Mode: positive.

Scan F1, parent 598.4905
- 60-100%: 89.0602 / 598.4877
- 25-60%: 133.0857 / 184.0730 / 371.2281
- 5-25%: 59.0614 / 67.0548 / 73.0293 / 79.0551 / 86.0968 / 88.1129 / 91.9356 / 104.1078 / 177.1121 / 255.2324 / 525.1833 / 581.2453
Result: Low-mass fragments fit 104.1078 C5H14NO+, 89.0602 C4H9O2+, 88.1129 C5H14N+, 86.0968 C5H12N+, 79.0551 C6H7+, 73.0293 C3H5O2+, 67.0548 C5H7+, 59.0614 C2H7N2+. Possible markers: 89.0602 (polyethylene glycol unit). Formula: undetermined. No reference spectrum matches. RT = 105 s

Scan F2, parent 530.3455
- 60-100%: 133.1013 [C10H13+]
- 25-60%: 149.0962 [C10H13O+]
- 5-25%: 57.0706 [C4H9+] / 59.0612 / 71.0863 [C5H11+] / 85.0653 [C5H9O+] / 91.0547 [C7H7+] / 104.1072 / 111.0809 [C7H11O+] / 119.0858 [C9H11+] / 127.0755 [C7H11O2+] / 171.1015 [C9H15O3+] / 189.1122 [C9H17O4+] / 326.2606 / 337.2013 [C19H29O5+ (C12H19NO lost)] / 471.2833 / 485.2897 [C29H41O6+ (C2H7N lost)] / 498.2763
Result: Likely formula C31H44O6 ([M+NH4]+, ion C31H48NO6+). Class: Benzene and substituted derivatives. RT = 115 s

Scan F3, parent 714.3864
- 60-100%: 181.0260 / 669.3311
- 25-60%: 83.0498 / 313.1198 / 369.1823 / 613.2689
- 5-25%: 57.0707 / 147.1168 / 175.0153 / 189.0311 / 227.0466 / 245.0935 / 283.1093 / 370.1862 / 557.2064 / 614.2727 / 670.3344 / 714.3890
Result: Losses from the precursor: C2H7N to 669.3311. Low-mass fragments fit 147.1168 C11H15+, 57.0707 C4H9+. Formula: undetermined. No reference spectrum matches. RT = 108 s

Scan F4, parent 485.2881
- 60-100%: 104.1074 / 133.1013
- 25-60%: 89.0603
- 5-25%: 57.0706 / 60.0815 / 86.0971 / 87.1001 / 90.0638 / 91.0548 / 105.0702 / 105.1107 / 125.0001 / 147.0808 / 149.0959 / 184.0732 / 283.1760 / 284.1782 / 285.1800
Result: Low-mass fragments fit 133.1013 C10H13+, 105.0702 C8H9+, 104.1074 C5H14NO+, 91.0548 C7H7+, 89.0603 C4H9O2+, 86.0971 C5H12N+, 60.0815 C3H10N+, 57.0706 C4H9+. Possible markers: 104.1074 (choline), 91.0548 (benzyl or tropylium), 89.0603 (polyethylene glycol unit). Formula: undetermined. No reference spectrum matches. RT = 107 s

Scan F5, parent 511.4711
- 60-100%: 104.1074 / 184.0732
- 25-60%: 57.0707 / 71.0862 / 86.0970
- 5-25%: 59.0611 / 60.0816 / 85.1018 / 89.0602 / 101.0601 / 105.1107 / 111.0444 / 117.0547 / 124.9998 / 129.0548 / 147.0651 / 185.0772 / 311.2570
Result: Low-mass fragments fit 117.0547 C5H9O3+, 104.1074 C5H14NO+, 89.0602 C4H9O2+, 86.0970 C5H12N+, 85.1018 C6H13+, 71.0862 C5H11+, 60.0816 C3H10N+, 59.0611 C2H7N2+, 57.0707 C4H9+. Possible markers: 104.1074 (choline). Formula: undetermined. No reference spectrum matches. RT = 114 s

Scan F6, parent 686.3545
- 60-100%: 181.0259 [C5H10O5P+] / 669.3310 [C34H55O9P2+ (NH3 lost)]
- 25-60%: 83.0497 [C5H7O+] / 313.1198 [C15H22O5P+] / 369.1822 [C19H30O5P+] / 670.3345
- 5-25%: 57.0707 [C4H9+] / 147.1166 [C11H15+] / 175.0153 [C6H8O4P+] / 189.0311 [C7H10O4P+] / 227.0465 [C10H12O4P+] / 245.0935 [C11H18O4P+] / 283.1095 [C14H20O4P+] / 370.1856 / 557.2062 [C26H39O9P2+ (C8H19N lost)] / 613.2688 [C30H47O9P2+ (C4H11N lost)] / 614.2714
- 0-5%: 241.0622 [C11H14O4P+]
Result: Likely formula C34H54O9P2 ([M+NH4]+, ion C34H58NO9P2+). RT = 108 s

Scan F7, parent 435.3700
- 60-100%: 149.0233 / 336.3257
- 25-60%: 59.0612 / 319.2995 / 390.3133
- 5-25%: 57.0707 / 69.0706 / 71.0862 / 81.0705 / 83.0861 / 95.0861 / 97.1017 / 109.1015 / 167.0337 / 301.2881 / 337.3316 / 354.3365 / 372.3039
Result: Losses from the precursor: C2H7N to 390.3133. Low-mass fragments fit 109.1015 C8H13+, 97.1017 C7H13+, 95.0861 C7H11+, 83.0861 C6H11+, 81.0705 C6H9+, 71.0862 C5H11+, 69.0706 C5H9+, 59.0612 C2H7N2+, 57.0707 C4H9+. Formula: undetermined. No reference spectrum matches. RT = 113 s

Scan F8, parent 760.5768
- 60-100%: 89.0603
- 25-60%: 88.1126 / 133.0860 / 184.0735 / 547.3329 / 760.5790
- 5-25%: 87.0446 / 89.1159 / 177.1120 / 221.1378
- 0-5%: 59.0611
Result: Low-mass fragments fit 89.0603 C4H9O2+, 88.1126 C5H14N+, 87.0446 C4H7O2+. Possible markers: 89.0603 (polyethylene glycol unit). Formula: undetermined. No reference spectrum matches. RT = 111 s

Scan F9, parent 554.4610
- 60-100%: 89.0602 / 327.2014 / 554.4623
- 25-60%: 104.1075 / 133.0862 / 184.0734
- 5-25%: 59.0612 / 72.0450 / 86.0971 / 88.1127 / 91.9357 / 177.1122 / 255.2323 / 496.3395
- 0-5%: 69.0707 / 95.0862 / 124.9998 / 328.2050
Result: Low-mass fragments fit 104.1075 C5H14NO+, 95.0862 C7H11+, 89.0602 C4H9O2+, 88.1127 C5H14N+, 86.0971 C5H12N+, 72.0450 C3H6NO+, 69.0707 C5H9+, 59.0612 C2H7N2+. Possible markers: 104.1075 (choline), 89.0602 (polyethylene glycol unit). Formula: undetermined. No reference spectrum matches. RT = 105 s

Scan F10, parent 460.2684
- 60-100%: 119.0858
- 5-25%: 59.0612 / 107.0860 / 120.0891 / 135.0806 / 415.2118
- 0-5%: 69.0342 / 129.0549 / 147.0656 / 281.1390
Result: Losses from the precursor: C2H7N to 415.2118. Low-mass fragments fit 119.0858 C9H11+, 107.0860 C8H11+, 59.0612 C2H7N2+. Formula: undetermined. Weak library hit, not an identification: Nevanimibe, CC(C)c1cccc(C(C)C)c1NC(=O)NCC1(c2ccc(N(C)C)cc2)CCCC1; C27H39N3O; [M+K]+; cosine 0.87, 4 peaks. RT = 115 s

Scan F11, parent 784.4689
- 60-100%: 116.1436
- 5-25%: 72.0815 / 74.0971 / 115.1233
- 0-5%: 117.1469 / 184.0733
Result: Low-mass fragments fit 116.1436 C7H18N+, 115.1233 C6H15N2+, 74.0971 C4H12N+, 72.0815 C4H10N+. Formula: undetermined. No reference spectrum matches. RT = 111 s

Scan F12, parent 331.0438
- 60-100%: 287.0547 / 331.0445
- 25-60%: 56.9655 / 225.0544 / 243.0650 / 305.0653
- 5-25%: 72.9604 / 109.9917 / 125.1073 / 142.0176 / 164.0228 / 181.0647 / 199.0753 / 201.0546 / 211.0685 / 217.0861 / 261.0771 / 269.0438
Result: Losses from the precursor: CO2 to 287.0547. Low-mass fragments fit 125.1073 C7H13N2+. Tentative formulas, best first: C10H12N4O7P+ (score 0.14, explains 67%). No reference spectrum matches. RT = 114 s

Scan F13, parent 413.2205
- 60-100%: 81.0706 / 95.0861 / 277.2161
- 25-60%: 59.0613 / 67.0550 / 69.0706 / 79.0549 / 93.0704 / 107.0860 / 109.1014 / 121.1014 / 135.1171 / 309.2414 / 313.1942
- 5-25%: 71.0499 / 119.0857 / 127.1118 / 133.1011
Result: Low-mass fragments fit 135.1171 C10H15+, 133.1011 C10H13+, 121.1014 C9H13+, 119.0857 C9H11+, 109.1014 C8H13+, 107.0860 C8H11+, 95.0861 C7H11+, 93.0704 C7H9+, 81.0706 C6H9+, 79.0549 C6H7+, 71.0499 C4H7O+, 69.0706 C5H9+, 67.0550 C5H7+, 59.0613 C2H7N2+. Formula: undetermined. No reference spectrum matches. RT = 103 s

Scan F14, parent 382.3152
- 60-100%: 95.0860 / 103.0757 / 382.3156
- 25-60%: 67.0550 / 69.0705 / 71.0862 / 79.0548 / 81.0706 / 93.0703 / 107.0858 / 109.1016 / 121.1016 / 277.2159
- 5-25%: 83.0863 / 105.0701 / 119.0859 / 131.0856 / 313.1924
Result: Low-mass fragments fit 131.0856 C10H11+, 121.1016 C9H13+, 119.0859 C9H11+, 109.1016 C8H13+, 107.0858 C8H11+, 105.0701 C8H9+, 95.0860 C7H11+, 93.0703 C7H9+, 83.0863 C6H11+, 81.0706 C6H9+, 79.0548 C6H7+, 71.0862 C5H11+, 69.0705 C5H9+, 67.0550 C5H7+. Formula: undetermined. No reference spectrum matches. RT = 107 s

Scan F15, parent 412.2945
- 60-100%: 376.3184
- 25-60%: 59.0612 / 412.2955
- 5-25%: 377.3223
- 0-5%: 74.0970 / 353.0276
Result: Losses from the precursor: HCl to 376.3184. Low-mass fragments fit 59.0612 C2H7N2+. Formula: undetermined. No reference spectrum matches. RT = 114 s

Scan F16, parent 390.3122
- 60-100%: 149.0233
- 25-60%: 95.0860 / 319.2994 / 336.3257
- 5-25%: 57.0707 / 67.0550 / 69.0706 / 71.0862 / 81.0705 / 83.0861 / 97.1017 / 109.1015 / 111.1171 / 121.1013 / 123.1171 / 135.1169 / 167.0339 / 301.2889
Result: Low-mass fragments fit 135.1169 C10H15+, 123.1171 C9H15+, 121.1013 C9H13+, 111.1171 C8H15+, 109.1015 C8H13+, 97.1017 C7H13+, 95.0860 C7H11+, 83.0861 C6H11+, 81.0705 C6H9+, 71.0862 C5H11+, 69.0706 C5H9+, 67.0550 C5H7+, 57.0707 C4H9+. Formula: undetermined. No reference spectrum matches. RT = 112 s

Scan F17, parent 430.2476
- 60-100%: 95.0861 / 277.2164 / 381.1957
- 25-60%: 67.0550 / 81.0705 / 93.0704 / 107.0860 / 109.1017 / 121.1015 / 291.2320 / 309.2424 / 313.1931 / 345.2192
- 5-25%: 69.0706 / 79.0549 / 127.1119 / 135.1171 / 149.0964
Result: Low-mass fragments fit 135.1171 C10H15+, 121.1015 C9H13+, 109.1017 C8H13+, 107.0860 C8H11+, 95.0861 C7H11+, 93.0704 C7H9+, 81.0705 C6H9+, 79.0549 C6H7+, 69.0706 C5H9+, 67.0550 C5H7+. Tentative formulas, best first: C27H32N3O2+ (score 0.25, explains 95%). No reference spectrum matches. RT = 104 s

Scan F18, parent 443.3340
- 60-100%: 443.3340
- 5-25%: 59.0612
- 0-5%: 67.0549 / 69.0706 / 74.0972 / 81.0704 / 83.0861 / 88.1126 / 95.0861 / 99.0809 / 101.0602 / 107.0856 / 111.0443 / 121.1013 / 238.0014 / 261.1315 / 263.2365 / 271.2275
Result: Ion formula probably C23H48NaO6+. Another ion of the same compound would help confirm this. RT = 111 s

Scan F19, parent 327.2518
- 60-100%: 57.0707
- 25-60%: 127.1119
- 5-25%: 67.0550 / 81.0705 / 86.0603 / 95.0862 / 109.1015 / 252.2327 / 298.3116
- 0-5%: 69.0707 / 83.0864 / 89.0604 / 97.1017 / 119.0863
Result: Tentative formulas, best first: C19H35O4+ (score 0.74, explains 83%). The first would be C19H34O4 as [M+H]+. Assuming C19H35O4+: peaks explained: 127.1119 C8H15O+, 109.1015 C8H13+, 95.0862 C7H11+, 83.0864 C6H11+, 81.0705 C6H9+, 67.0550 C5H7+, 57.0707 C4H9+. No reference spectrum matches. RT = 103 s

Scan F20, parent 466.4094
- 60-100%: 239.1487 [C10H23O6+]
- 25-60%: 89.0602 / 133.0860 / 466.4103 [C25H56NO6+ precursor]
- 5-25%: 59.0612 / 74.0972 / 240.1525 / 421.3518 [C23H49O6+ (C2H7N lost)]
- 0-5%: 67.0549 / 81.0706 / 88.1124 / 95.0860 [C7H11+] / 177.1120 / 184.0732 / 403.3563 / 431.3528
Result: Likely formula C25H52O6 ([M+NH4]+, ion C25H56NO6+). RT = 109 s.
Ranked candidates for C25H52O6 [M+NH4]+: CCCCCCCCCCCCCCCOCCOCCOCCOCCOCCO (0.29); CCCCCCCCCCCCCC(C)OCCOCCOCCOCCOCCO (in silico) (0.06); none of these (0.65)

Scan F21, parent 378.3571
- 60-100%: 89.0602 / 151.0965 [C6H15O4+]
- 25-60%: 133.0860 / 195.1226
- 5-25%: 74.0971 / 90.0636 / 107.0705 [C4H11O3+] / 129.0183 / 134.0897 / 185.0809 / 196.1270 / 351.0605 / 378.3570 [C21H48NO4+ precursor]
- 0-5%: 177.1128 / 288.9963
Result: Ion formula probably C21H48NO4+. RT = 116 s.
Ranked candidates for C21H44O4 [M+NH4]+: 2-[2-(2-pentadecoxyethoxy)ethoxy]ethanol, CCCCCCCCCCCCCCCOCCOCCOCCO (0.47); none of these (0.53)

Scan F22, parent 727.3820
- 60-100%: 59.0612 [C2H7N2+]
- 5-25%: 88.1126 [C5H14N+] / 727.3837 [C36H61N2O9P2+ precursor]
- 0-5%: 89.1157
Result: Ion formula probably C36H61N2O9P2+. Another ion of the same compound would help confirm this. RT = 108 s

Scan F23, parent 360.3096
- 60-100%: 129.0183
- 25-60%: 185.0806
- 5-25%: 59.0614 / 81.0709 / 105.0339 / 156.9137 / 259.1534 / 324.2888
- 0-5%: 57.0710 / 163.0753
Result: Ion formula probably C20H42NO4+. The call may need more than this one scan. RT = 113 s

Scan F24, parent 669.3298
- 60-100%: 181.0260 [C5H10O5P+] / 669.3311 [C34H55O9P2+ precursor]
- 25-60%: 83.0498 [C5H7O+] / 313.1199 [C15H22O5P+] / 369.1825 [C19H30O5P+] / 613.2693 [C30H47O9P2+ (C4H8 lost)]
- 5-25%: 57.0707 [C4H9+] / 147.1168 [C11H15+] / 175.0155 [C6H8O4P+] / 189.0312 [C7H10O4P+] / 227.0468 [C10H12O4P+] / 241.0624 [C11H14O4P+] / 245.0934 [C11H18O4P+] / 283.1095 [C14H20O4P+] / 370.1866 / 557.2062 [C26H39O9P2+ (C8H16 lost)] / 614.2728
- 0-5%: 55.0550 [C4H7+]
Result: Likely formula C34H54O9P2 ([M+H]+, ion C34H55O9P2+). RT = 109 s.
Ranked candidates for C34H54O9P2 [M+H]+: COP(=O)(OCC1(CO)COP(=O)(Oc2ccc(C(C)(C)C)cc2C(C)(C)C)OC1)Oc1ccc(C(C)(C)C)cc1C(C)(C)C (in silico) (0.19); none of these (0.81)

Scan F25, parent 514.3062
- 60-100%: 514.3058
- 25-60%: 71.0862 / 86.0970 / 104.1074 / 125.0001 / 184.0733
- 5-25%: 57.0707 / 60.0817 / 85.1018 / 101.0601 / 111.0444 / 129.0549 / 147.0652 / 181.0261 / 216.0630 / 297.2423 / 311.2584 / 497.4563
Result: Low-mass fragments fit 104.1074 C5H14NO+, 86.0970 C5H12N+, 85.1018 C6H13+, 71.0862 C5H11+, 60.0817 C3H10N+, 57.0707 C4H9+. Possible markers: 104.1074 (choline). Formula: undetermined. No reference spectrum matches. RT = 105 s

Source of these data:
Sample origin: Homo sapiens
Extract: chloroform/methanol (2:1)
Material: plasma
Data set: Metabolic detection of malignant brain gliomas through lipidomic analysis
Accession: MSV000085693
